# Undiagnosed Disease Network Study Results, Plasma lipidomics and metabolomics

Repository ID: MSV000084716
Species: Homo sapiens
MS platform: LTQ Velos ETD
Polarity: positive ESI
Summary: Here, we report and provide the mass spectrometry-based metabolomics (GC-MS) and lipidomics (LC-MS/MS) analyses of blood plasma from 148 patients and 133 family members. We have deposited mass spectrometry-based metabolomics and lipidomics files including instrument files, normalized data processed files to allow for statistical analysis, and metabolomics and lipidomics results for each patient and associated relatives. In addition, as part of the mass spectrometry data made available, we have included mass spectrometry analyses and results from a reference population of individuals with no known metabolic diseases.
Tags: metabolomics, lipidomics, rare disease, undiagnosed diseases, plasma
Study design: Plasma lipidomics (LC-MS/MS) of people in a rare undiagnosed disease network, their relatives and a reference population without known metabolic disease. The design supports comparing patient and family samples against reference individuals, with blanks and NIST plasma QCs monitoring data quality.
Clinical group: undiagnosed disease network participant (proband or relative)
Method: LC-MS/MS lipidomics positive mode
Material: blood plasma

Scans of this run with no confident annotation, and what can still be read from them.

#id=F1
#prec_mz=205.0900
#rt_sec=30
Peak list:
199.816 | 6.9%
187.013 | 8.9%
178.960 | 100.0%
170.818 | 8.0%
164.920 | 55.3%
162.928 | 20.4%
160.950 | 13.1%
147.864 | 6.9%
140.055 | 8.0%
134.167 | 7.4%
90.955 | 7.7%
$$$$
Reads as inorganic or metal-containing ion. Estimated probability 0.80.

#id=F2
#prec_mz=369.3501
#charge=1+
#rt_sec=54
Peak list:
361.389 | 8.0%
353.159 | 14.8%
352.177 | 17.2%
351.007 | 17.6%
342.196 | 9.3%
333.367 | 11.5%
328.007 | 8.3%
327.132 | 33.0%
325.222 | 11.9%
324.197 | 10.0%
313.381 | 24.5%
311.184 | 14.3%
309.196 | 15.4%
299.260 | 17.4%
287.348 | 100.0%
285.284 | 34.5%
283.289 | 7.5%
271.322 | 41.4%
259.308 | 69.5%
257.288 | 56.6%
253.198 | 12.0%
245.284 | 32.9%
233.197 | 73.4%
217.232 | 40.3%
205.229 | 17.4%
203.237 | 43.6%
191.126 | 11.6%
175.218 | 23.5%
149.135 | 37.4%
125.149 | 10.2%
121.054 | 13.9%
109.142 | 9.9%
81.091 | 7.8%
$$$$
Composition C27H45+; not identified further. This scan alone may not settle the call. Some main peaks are unassigned, so the spectrum may be mixed.

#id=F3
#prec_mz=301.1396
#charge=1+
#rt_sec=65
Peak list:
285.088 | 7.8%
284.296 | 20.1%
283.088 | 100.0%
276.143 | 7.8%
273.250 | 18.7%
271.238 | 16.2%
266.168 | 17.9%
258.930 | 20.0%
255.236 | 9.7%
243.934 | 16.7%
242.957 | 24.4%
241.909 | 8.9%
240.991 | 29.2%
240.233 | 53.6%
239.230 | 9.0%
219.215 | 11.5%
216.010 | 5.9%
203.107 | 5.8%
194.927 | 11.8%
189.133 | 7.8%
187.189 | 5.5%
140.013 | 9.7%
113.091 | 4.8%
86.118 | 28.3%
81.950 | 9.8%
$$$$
Composition C16H22NaO4+; not identified further. Another ion of the same compound would help confirm this. Some main peaks are unassigned, so the spectrum may be mixed.

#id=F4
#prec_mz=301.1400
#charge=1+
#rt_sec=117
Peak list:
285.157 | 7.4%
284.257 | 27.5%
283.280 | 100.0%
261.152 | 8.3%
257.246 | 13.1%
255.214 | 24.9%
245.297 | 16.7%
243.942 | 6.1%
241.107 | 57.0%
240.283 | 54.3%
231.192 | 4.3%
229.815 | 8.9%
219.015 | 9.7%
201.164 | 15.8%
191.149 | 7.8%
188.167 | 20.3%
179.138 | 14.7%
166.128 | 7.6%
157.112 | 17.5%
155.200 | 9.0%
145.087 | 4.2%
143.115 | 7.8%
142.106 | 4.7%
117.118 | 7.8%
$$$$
Composition C16H22NaO4+; not identified further. Another ion of the same compound would help confirm this. Some main peaks are unassigned, so the spectrum may be mixed.

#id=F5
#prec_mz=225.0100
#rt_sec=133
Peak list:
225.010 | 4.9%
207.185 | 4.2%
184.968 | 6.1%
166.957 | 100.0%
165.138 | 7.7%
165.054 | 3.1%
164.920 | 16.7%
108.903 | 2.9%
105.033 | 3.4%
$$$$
Reads as inorganic or metal-containing ion. Estimated probability 0.80.

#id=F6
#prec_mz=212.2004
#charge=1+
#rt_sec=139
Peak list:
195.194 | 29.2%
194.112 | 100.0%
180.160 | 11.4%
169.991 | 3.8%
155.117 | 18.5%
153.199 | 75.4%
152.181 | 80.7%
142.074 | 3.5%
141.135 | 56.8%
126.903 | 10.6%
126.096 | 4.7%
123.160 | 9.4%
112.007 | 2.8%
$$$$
Best ion formula, uncertain: C13H26NO+. This scan alone may not settle the call. Some main peaks are unassigned, so the spectrum may be mixed.

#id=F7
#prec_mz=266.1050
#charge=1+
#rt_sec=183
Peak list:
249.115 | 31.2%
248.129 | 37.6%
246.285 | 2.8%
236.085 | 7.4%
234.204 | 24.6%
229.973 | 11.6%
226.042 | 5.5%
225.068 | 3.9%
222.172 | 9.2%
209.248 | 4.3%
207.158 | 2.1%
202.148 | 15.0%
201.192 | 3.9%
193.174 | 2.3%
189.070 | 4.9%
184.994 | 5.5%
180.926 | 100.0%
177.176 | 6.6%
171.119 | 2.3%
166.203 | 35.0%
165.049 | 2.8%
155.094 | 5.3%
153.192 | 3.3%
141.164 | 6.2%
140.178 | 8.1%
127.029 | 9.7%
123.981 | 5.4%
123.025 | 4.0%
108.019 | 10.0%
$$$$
By mass alone: 108.019 C4H2N3O+.

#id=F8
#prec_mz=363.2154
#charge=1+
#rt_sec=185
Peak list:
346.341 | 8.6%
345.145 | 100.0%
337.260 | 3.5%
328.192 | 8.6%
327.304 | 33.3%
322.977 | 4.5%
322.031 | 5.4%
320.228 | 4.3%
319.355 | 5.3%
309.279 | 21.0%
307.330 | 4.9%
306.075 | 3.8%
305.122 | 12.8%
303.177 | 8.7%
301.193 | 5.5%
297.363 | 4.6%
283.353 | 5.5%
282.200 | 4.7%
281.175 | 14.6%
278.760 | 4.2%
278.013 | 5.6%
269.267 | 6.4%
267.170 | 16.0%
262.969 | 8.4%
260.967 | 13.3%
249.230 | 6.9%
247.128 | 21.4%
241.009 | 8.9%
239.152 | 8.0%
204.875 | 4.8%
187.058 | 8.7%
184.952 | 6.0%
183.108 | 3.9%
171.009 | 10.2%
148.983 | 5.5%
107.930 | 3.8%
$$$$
Composition C21H31O5+; not identified further. This scan alone may not settle the call. Some main peaks are unassigned, so the spectrum may be mixed.

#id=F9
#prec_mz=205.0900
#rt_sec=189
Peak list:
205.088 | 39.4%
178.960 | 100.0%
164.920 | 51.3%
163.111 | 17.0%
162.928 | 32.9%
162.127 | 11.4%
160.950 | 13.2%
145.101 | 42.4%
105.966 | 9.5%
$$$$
Reads as inorganic or metal-containing ion. Estimated probability 0.80.

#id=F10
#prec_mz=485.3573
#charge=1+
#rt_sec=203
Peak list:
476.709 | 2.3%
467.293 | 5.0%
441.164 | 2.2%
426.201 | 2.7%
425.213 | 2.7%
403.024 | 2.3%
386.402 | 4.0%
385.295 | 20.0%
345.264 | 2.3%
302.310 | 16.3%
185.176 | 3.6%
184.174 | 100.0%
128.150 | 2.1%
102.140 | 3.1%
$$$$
Best ion formula, uncertain: C26H49N2O6+. This scan alone may not settle the call. Some main peaks are unassigned, so the spectrum may be mixed.

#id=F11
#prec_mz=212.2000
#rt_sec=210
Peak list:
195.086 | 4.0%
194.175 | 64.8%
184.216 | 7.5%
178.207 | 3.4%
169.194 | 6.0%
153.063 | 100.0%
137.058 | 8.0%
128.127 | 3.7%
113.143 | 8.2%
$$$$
Best ion formula, uncertain: C13H26NO+. Some main peaks are unassigned, so the spectrum may be mixed.

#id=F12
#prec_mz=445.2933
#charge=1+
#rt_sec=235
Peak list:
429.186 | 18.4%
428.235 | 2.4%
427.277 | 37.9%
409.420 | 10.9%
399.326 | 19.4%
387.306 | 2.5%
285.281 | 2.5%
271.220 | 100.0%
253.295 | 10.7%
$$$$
Composition C27H41O5+; not identified further. This scan alone may not settle the call. Some main peaks are unassigned, so the spectrum may be mixed.

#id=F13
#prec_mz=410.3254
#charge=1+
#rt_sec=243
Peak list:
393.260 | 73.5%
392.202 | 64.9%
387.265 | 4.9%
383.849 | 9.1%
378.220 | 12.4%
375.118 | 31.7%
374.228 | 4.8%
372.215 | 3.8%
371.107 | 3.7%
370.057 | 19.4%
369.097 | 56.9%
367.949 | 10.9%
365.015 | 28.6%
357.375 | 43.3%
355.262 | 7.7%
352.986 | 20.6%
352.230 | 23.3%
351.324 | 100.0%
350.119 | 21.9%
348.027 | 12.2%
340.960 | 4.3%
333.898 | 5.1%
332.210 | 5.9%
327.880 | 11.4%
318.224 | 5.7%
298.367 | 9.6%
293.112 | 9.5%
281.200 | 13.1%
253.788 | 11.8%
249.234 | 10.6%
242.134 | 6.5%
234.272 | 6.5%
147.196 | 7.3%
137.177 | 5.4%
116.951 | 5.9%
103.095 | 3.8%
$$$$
Best ion formula, uncertain: C24H44NO4+. This scan alone may not settle the call. Some main peaks are unassigned, so the spectrum may be mixed.

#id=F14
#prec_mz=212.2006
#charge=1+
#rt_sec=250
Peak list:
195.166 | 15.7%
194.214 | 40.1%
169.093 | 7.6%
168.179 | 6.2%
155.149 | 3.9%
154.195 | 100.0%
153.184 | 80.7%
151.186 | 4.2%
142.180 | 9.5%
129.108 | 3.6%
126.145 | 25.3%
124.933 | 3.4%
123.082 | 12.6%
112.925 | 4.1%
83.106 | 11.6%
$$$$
Best ion formula, uncertain: C13H26NO+. This scan alone may not settle the call. Some main peaks are unassigned, so the spectrum may be mixed.

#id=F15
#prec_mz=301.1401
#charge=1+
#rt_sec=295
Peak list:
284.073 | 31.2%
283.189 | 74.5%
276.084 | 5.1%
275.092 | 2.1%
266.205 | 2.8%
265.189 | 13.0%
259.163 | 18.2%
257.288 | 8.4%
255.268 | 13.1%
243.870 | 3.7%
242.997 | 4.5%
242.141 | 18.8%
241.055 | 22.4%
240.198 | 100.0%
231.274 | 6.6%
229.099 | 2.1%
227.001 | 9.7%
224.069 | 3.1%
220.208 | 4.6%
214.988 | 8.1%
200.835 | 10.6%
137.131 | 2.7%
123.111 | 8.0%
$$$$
Composition C16H22NaO4+; not identified further. Another ion of the same compound would help confirm this. Some main peaks are unassigned, so the spectrum may be mixed.
